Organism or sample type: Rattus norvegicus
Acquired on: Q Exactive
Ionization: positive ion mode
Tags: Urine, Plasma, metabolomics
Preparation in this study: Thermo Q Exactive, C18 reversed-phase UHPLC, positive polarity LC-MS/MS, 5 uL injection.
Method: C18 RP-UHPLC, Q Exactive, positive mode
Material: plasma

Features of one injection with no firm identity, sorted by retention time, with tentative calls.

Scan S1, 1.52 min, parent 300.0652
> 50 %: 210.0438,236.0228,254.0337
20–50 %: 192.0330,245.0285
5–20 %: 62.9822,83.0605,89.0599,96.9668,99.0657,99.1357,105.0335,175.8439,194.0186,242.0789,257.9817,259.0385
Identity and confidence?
Low-mass fragments fit 89.0599 C4H9O2+, 83.0605 C4H7N2+.

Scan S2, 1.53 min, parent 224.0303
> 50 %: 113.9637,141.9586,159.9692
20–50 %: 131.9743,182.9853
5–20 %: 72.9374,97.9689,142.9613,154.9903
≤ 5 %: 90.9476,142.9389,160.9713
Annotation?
Likely inorganic or metal-containing ion. Estimated probability 0.80.

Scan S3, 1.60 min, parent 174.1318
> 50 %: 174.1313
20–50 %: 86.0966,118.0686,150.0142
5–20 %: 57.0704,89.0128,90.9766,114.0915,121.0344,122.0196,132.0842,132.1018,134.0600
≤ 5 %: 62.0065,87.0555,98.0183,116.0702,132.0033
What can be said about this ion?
Best ion formula, uncertain: C9H20NS+. A better scan would help confirm this.

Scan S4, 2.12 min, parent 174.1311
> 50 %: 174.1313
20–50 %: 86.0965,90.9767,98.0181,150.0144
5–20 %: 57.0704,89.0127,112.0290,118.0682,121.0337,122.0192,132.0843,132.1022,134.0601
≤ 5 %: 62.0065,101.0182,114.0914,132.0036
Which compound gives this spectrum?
Best ion formula, uncertain: C9H20NS+. The call may need more than this one scan.

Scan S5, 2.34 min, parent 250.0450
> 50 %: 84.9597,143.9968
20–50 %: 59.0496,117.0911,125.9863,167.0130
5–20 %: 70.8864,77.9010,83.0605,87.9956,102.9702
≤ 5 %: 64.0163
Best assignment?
Low-mass fragments fit 83.0605 C4H7N2+, 59.0496 C3H7O+.

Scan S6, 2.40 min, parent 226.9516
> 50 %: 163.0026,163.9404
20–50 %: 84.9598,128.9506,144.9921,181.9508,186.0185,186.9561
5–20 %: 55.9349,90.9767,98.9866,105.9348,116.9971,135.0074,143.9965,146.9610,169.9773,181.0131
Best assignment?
Likely inorganic or metal-containing ion. Estimated probability 0.80.

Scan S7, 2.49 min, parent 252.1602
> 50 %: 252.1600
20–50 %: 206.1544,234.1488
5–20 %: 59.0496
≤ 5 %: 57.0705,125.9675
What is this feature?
Best ion formula, uncertain: C14H22NO3+. Estimated probability 0.72.
Possible structures for C14H21NO3 [M+H]+ (probability): CCCCN1CCC2C=CCC(C(=O)O)C2C1=O (12%); COc1c(C)cc(C)cc1N(C)C(=O)C(C)(C)O (5%); not listed (83%)
Peak formulas, by exact mass: 57.0705 = C4H9+; 59.0496 = C3H7O+; 206.1544 = C13H20NO+ loss of CH2O2; 234.1488 = C14H20NO2+ loss of H2O; 252.1600 = C14H22NO3+ (precursor)

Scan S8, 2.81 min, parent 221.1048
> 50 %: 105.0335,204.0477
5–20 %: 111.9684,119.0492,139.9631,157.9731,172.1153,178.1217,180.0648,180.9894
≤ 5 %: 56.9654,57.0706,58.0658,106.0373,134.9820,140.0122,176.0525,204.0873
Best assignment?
The ion is C10H18KN2O+. This ion alone may not settle the call. Much of the strong signal is not assigned to this ion.

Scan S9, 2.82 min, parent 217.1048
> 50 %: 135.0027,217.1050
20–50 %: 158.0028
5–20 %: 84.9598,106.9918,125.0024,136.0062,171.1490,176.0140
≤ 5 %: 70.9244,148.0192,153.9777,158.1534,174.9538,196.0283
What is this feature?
Likely inorganic or metal-containing ion. A better scan would help confirm this. Estimated probability 0.78.

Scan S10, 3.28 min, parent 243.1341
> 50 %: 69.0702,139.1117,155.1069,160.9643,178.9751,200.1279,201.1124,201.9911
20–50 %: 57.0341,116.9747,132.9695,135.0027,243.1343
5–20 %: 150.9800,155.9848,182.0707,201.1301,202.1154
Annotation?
Best ion formula, uncertain: C11H19N2O4+. Estimated probability 0.80.
Peak formulas, by exact mass: 57.0341 = C3H5O+; 69.0702 = C5H9+; 139.1117 = C9H15O+; 155.1069 = C9H15O2+ loss of C2H4N2O2; 200.1279 = C10H18NO3+ loss of HNCO; 201.1124 = C10H17O4+ loss of CH2N2; 243.1343 = C11H19N2O4+ (precursor)

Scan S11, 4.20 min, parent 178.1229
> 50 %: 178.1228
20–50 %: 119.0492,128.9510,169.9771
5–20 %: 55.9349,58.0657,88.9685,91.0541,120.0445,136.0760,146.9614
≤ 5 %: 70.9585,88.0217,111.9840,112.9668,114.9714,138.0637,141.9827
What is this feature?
The ion is C11H16NO+. A better scan would help confirm this.

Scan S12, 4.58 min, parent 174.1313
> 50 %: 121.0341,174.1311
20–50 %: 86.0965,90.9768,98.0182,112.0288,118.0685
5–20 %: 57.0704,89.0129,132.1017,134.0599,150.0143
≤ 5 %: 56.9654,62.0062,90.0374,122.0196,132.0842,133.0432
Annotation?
Best ion formula, uncertain: C9H20NS+. The call may need more than this one scan.

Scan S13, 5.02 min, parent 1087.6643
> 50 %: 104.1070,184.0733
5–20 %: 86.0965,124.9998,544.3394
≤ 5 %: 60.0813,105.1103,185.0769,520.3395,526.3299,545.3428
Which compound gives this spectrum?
Best ion formula, uncertain: C56H101N2O14P2+. Estimated probability 0.59.
Peak formulas, by exact mass: 60.0813 = C3H10N+; 86.0965 = C5H12N+; 104.1070 = C5H14NO+; 124.9998 = C2H6O4P+; 184.0733 = C5H15NO4P+

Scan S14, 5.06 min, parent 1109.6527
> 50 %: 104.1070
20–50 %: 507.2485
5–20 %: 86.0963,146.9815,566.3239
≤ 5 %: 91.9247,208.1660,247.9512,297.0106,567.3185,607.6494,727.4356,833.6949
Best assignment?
Best ion formula, uncertain: C56H100N2NaO14P2+. Class: Glycerophospholipids. Estimated probability 0.88.
Peak formulas, by exact mass: 86.0963 = C5H12N+; 104.1070 = C5H14NO+; 146.9815 = C2H5NaO4P+

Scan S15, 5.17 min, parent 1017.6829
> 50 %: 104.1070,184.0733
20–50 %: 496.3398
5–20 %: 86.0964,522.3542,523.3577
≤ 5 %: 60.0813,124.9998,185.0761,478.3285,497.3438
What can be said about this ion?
Low-mass fragments fit 104.1070 C5H14NO+, 86.0964 C5H12N+. Often a marker: 104.1070 (choline); isomers are possible.

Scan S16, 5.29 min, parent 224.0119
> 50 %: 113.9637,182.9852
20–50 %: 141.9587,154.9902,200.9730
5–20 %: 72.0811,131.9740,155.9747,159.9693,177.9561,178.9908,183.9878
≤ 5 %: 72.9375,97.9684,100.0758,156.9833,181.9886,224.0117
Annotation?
Likely inorganic or metal-containing ion. Estimated probability 0.80.

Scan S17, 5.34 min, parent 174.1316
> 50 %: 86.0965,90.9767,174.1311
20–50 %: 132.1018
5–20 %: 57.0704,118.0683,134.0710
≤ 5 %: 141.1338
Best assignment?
Best ion formula, uncertain: C9H20NS+. Estimated probability 0.70.
Possible structures for C9H19NS [M+H]+ (probability): N,N-dibutylmethanethioamide, CCCCN(C=S)CCCC (10%); not listed (90%)
Peak formulas, by exact mass: 57.0704 = C4H9+; 86.0965 = C5H12N+ loss of C4H8S; 118.0683 = C5H12NS+ loss of C4H8; 174.1311 = C9H20NS+ (precursor)

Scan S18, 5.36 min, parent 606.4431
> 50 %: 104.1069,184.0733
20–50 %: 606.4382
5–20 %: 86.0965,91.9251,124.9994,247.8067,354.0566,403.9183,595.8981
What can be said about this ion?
Low-mass fragments fit 104.1069 C5H14NO+, 86.0965 C5H12N+. Often a marker: 104.1069 (choline); isomers are possible.

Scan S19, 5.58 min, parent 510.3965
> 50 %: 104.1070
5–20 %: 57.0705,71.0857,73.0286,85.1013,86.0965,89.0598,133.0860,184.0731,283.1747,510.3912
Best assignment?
Low-mass fragments fit 133.0860 C6H13O3+, 104.1070 C5H14NO+, 89.0598 C4H9O2+, 86.0965 C5H12N+, 85.1013 C6H13+, 73.0286 C3H5O2+, 71.0857 C5H11+, 57.0705 C4H9+. Often a marker: 104.1070 (choline), 89.0598 (polyethylene glycol unit); isomers are possible. Tentative formulas, best first: C30H56NO3S+ (83% of fragment height).
